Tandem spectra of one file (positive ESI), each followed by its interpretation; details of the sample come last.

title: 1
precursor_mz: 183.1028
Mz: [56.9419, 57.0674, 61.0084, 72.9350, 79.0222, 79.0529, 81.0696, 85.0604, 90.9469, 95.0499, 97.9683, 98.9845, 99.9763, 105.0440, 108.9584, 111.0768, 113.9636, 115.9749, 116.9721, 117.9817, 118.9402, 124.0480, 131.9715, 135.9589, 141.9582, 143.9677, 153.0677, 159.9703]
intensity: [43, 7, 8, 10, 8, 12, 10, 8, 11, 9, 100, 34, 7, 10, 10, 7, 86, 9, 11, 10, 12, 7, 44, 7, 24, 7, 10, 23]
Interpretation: Ion formula probably C10H15O3+. Some main peaks are unassigned, so the spectrum may be mixed. Retention 3.6 min.

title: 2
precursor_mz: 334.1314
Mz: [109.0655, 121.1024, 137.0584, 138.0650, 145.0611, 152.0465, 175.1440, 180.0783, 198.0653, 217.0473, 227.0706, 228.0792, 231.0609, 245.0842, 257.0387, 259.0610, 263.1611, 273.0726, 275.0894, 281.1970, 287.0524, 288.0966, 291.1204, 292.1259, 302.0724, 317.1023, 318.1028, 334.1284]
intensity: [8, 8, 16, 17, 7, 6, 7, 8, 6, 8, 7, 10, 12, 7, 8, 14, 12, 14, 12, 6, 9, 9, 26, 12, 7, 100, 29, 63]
ion: ["C7H9O+", null, "C8H9O2+", null, null, null, null, null, null, null, "C14H11O3+", null, null, null, null, "C14H11O5+ (loss of C3H9NO)", null, null, "C15H15O5+ (loss of C2H5NO)", null, null, null, "C16H19O5+ (loss of HNCO)", null, null, "C17H17O6+ (loss of NH3)", null, "C17H20NO6+ (precursor)"]
Interpretation: Ion formula probably C17H20NO6+. Confidence 0.66. Retention 3.6 min.

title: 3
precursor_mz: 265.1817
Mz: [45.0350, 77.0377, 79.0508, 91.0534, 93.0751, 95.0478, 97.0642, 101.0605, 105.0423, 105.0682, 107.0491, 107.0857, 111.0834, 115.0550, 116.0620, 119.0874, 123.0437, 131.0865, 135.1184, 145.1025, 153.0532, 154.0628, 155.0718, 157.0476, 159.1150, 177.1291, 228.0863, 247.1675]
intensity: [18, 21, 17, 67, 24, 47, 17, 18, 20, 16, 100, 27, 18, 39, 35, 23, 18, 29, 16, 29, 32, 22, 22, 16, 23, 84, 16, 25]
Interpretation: Ion formula C16H25O3+; adduct and structure open. Retention 3.6 min.

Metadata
Species: Stachybotrys
MS platform: Xevo G2 Q-Tof
Title: Stachybotrys at
